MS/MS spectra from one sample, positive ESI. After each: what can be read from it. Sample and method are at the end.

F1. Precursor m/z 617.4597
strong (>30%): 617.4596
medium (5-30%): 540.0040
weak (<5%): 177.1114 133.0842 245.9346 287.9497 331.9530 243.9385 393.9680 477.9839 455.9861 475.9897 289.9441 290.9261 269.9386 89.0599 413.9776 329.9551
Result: Tentative composition C32H66NaO9+. This ion alone may not settle the call. Retention time: 7.7 min.

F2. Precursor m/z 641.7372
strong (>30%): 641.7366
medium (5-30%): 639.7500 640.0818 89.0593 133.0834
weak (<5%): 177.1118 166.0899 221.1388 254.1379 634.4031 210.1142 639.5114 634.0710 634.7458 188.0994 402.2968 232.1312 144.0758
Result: Fragments with one fitting formula: 144.0758 C5H10N3O2+, 89.0593 C4H9O2+. Retention time: 7.7 min.

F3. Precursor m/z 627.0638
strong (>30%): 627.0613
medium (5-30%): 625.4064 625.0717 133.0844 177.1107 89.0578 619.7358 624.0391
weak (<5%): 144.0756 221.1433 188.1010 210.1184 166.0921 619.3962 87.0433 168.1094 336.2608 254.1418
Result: Fragments with one fitting formula: 87.0433 C4H7O2+. Retention time: 7.7 min.
